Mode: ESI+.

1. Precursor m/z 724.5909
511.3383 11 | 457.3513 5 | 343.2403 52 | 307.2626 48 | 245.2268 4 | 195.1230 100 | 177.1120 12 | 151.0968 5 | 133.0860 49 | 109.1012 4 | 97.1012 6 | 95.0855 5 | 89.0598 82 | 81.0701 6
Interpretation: By mass alone: 133.0860 C6H13O3+, 97.1012 C7H13+, 95.0855 C7H11+, 89.0598 C4H9O2+, 81.0701 C6H9+. Retention time: 7.7 min.

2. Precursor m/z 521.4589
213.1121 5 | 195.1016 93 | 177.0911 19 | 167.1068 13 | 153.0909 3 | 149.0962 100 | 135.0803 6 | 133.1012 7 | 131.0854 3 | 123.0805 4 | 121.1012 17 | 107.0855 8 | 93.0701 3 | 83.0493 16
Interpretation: Ion formula probably C33H61O4+. Confidence 0.65. Retention time: 7.7 min.
Annotated peaks: 83.0493: C5H7O+; 107.0855: C8H11+; 121.1012: C9H13+; 133.1012: C10H13+; 135.0803: C9H11O+; 149.0962: C10H13O+; 167.1068: C10H15O2+; 177.0911: C11H13O2+; 195.1016: C11H15O3+; 213.1121: C11H17O4+

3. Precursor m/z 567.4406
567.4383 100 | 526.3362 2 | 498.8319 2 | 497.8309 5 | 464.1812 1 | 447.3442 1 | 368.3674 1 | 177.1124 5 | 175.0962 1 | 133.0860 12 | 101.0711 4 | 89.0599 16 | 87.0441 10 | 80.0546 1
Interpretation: By mass alone: 133.0860 C6H13O3+, 101.0711 C4H9N2O+, 89.0599 C4H9O2+, 87.0441 C4H7O2+. Retention time: 7.7 min.

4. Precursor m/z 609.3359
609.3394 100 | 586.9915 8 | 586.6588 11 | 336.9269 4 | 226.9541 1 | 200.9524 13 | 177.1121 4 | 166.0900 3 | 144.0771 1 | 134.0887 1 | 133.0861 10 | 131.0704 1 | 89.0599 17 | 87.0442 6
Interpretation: By mass alone: 133.0861 C6H13O3+, 131.0704 C6H11O3+, 89.0599 C4H9O2+, 87.0442 C4H7O2+. Retention time: 7.7 min.

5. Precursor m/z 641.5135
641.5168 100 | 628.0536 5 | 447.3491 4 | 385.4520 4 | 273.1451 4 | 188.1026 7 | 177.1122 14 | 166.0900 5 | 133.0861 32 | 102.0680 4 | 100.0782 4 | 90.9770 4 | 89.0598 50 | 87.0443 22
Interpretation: By mass alone: 133.0861 C6H13O3+, 89.0598 C4H9O2+, 87.0443 C4H7O2+. Retention time: 7.7 min.

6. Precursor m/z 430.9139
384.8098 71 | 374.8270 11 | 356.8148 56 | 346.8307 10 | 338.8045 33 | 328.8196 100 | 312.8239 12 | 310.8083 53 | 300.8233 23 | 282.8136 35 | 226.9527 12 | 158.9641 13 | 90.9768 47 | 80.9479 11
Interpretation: Reads as inorganic or metal-containing ion. Confidence 0.80. Retention time: 7.7 min.

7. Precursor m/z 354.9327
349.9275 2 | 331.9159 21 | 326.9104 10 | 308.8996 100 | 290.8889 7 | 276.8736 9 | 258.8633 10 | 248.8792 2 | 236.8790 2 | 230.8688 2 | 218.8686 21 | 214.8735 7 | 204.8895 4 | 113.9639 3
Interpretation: Reads as inorganic or metal-containing ion. Confidence 0.80. Retention time: 7.7 min.

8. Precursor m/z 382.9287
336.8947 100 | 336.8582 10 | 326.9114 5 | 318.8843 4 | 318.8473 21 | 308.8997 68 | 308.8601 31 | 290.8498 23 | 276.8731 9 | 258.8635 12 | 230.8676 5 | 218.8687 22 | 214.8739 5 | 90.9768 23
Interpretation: Reads as inorganic or metal-containing ion. Confidence 0.80. Retention time: 7.8 min.

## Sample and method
Sample origin: Amycolatopsis
Instrument: Q-Exactive
Study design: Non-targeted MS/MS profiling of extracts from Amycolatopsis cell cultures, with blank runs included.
Preparation in this study: Cell culture extracts analysed by LC-MS/MS on a Q-Exactive instrument.
This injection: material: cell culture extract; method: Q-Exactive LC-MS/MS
Project: Amycolatopsis Extracts
Repository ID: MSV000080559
